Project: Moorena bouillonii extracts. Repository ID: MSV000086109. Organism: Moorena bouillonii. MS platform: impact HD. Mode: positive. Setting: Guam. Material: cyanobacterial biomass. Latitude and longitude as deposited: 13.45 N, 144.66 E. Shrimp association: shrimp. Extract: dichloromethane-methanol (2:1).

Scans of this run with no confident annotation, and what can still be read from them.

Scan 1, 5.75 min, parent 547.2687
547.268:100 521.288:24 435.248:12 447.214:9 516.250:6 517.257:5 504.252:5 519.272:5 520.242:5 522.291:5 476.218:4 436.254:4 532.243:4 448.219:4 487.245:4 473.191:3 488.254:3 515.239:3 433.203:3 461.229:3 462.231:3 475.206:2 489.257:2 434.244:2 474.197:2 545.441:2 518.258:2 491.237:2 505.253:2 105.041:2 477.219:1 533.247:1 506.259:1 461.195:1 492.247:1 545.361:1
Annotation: Precursor loses CO to 519.272, CH2O to 517.257. Ion formula probably C31H40NaO7+. A better scan would help confirm this.

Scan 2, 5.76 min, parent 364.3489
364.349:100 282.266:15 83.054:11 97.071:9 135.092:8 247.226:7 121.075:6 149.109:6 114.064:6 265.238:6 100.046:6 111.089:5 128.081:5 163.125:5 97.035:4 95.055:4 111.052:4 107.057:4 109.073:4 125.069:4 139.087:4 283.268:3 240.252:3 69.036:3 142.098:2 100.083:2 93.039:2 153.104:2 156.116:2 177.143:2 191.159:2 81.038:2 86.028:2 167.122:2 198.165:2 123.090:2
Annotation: Fragments with one fitting formula: 139.087 C7H11N2O+, 135.092 C8H11N2+. Formula: undetermined. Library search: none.

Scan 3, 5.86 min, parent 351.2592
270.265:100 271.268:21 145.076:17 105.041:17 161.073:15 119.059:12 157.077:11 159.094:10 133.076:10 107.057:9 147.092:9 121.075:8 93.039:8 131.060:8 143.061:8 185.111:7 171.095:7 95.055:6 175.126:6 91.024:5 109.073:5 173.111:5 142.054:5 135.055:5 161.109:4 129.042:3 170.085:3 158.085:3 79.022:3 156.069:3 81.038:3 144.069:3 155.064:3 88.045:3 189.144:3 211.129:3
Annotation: Fragments with one fitting formula: 147.092 C9H11N2+, 145.076 C9H9N2+, 143.061 C9H7N2+, 133.076 C8H9N2+. Formula: undetermined. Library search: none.

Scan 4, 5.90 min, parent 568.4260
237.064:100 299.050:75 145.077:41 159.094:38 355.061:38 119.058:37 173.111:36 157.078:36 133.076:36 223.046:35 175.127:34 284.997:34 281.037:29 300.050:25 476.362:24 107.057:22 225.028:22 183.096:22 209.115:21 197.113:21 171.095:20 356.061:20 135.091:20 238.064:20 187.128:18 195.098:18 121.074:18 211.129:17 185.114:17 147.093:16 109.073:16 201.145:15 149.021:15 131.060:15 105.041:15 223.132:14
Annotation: Fragments with one fitting formula: 135.091 C8H11N2+, 133.076 C8H9N2+. Formula: undetermined. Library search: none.

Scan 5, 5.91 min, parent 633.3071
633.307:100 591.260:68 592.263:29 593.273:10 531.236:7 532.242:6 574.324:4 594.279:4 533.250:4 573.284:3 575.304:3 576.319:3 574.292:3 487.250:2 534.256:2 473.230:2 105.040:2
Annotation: Precursor loses C3H6 to 591.260. Ion formula probably C38H41N4O5+. This ion alone may not settle the call.

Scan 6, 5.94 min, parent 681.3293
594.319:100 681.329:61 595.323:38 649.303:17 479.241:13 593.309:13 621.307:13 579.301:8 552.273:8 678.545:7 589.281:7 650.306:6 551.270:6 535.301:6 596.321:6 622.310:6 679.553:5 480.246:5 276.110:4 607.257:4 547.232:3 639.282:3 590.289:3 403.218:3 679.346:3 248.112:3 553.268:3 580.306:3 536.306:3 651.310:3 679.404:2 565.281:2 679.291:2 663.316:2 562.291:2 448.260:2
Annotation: Precursor loses CH4O to 649.303, C2H4O2 to 621.307. Formula: undetermined. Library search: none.

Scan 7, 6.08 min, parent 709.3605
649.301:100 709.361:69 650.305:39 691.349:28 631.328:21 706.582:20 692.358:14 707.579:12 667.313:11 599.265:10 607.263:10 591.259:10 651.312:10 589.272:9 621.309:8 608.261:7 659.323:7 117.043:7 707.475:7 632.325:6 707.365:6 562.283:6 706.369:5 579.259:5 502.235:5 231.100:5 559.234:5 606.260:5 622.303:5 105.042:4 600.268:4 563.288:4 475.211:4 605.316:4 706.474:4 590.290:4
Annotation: Precursor loses H2O to 691.349, C3H6 to 667.313. Main product ions: 691.349 C41H47N4O6+, 667.313 C38H43N4O7+, 649.301 C38H41N4O6+, 631.328 C39H43N4O4+. Ion formula probably C41H49N4O7+.

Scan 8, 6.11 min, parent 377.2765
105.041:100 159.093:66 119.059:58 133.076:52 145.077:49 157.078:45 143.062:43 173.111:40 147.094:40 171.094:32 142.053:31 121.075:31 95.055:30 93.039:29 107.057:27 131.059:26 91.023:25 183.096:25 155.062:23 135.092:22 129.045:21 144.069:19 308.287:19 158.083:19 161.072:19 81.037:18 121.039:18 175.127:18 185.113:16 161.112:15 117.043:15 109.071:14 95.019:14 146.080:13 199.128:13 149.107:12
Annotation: Fragments with one fitting formula: 135.092 C8H11N2+, 133.076 C8H9N2+, 129.045 C8H5N2+. Formula: undetermined. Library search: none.

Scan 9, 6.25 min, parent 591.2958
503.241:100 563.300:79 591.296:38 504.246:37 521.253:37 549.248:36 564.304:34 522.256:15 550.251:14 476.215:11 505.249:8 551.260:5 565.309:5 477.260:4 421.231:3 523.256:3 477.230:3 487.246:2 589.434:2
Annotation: Precursor loses CO to 563.300, C3H6 to 549.248. Formula: undetermined. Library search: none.

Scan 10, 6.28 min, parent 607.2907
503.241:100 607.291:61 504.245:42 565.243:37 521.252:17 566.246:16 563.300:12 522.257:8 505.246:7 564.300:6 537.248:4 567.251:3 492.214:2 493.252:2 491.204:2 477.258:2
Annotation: Precursor loses C3H6 to 565.243, CO2 to 563.300. Formula: undetermined. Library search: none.

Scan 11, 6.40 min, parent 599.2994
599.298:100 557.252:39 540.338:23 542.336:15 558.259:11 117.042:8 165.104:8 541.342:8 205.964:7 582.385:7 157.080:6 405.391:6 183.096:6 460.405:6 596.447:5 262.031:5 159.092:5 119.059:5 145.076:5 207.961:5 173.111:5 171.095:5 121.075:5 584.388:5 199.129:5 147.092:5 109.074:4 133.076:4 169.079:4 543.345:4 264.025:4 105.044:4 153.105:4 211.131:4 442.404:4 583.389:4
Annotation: Precursor loses C3H6 to 557.252. Fragments with one fitting formula: 159.092 C10H11N2+, 147.092 C9H11N2+, 145.076 C9H9N2+, 133.076 C8H9N2+. Formula: undetermined. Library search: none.

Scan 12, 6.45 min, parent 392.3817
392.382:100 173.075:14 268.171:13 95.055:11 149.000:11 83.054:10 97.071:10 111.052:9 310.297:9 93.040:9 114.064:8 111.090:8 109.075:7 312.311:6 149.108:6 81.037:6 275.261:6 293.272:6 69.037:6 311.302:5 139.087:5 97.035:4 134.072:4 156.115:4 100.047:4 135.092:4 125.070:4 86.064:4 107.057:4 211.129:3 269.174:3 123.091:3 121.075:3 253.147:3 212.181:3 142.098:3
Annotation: Fragments with one fitting formula: 149.108 C9H13N2+, 139.087 C7H11N2O+, 135.092 C8H11N2+. Formula: undetermined. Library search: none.

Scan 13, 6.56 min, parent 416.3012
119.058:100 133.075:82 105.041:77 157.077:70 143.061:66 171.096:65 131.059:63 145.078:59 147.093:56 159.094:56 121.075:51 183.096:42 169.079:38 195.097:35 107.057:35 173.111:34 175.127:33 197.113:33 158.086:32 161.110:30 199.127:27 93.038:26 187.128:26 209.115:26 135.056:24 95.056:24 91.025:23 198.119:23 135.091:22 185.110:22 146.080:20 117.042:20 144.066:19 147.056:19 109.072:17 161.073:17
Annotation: Fragments with one fitting formula: 143.061 C9H7N2+, 135.091 C8H11N2+, 133.075 C8H9N2+. Formula: undetermined. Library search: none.

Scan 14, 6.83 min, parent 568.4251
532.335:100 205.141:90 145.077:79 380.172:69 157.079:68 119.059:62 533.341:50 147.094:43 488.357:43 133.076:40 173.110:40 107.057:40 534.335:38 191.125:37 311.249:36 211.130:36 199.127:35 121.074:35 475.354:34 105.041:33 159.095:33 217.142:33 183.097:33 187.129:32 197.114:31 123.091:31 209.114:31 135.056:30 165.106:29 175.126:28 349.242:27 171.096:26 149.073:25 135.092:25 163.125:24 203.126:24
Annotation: Fragments with one fitting formula: 135.092 C8H11N2+, 133.076 C8H9N2+. Formula: undetermined. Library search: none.

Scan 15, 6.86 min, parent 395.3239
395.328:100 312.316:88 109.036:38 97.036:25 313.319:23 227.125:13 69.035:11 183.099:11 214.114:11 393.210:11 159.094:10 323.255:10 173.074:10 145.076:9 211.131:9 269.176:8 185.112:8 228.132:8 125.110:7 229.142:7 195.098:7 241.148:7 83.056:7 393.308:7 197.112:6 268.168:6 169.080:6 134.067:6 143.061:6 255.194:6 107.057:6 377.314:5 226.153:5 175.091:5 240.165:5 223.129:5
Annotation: Fragments with one fitting formula: 145.076 C9H9N2+, 143.061 C9H7N2+. Formula: undetermined. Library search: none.

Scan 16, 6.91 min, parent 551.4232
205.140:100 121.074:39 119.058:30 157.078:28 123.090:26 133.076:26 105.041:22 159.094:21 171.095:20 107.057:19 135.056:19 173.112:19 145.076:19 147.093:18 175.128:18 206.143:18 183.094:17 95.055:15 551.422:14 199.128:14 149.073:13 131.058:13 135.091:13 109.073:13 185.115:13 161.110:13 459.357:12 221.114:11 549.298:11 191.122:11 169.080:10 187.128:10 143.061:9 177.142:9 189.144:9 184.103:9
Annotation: Fragments with one fitting formula: 145.076 C9H9N2+, 133.076 C8H9N2+. Formula: undetermined. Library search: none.
